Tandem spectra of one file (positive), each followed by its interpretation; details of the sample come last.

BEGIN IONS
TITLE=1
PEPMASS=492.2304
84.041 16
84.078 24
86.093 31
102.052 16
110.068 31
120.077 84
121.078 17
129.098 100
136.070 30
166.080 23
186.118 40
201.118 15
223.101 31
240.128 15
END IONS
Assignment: Best ion formula, uncertain: C21H38N3O8S+. The call may need more than this one scan. RT = 207 s

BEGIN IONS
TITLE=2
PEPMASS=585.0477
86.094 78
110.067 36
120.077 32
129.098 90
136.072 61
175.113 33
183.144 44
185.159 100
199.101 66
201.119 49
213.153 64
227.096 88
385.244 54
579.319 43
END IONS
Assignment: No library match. No confident formula. RT = 208 s

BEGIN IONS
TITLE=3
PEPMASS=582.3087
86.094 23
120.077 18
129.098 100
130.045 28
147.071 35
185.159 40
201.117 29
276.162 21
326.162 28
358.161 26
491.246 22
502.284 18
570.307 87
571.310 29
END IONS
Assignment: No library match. No confident formula. Precursor loses C3H9NO2 to 491.246. RT = 209 s

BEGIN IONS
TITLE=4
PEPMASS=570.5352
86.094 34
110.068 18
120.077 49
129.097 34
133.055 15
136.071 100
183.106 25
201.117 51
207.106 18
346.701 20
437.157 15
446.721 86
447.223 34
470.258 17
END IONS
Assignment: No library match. No confident formula. RT = 212 s

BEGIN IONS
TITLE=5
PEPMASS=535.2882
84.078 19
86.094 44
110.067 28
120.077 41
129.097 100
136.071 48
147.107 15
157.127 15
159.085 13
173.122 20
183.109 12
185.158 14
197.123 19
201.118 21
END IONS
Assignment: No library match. No confident formula. Small ions: 86.094 C5H12N+. RT = 213 s

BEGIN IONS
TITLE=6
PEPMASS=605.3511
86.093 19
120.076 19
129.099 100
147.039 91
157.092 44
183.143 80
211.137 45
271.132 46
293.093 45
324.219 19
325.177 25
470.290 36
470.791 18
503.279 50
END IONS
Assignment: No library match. No confident formula. RT = 214 s

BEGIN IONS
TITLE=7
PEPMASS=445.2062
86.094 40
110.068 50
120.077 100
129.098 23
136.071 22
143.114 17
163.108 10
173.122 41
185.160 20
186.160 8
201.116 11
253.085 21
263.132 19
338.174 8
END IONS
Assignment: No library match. No confident formula. RT = 215 s

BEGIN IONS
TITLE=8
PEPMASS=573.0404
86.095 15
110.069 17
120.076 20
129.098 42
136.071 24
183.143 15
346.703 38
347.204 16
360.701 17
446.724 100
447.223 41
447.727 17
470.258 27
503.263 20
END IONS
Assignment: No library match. No confident formula. Small ions: 86.095 C5H12N+. RT = 215 s

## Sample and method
Sample origin: Solanum tuberosum
Mass spectrometer: maXis
Preparation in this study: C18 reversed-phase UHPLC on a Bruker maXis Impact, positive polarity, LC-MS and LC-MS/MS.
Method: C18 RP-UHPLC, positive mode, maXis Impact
Dataset: Food potato 2018
Repository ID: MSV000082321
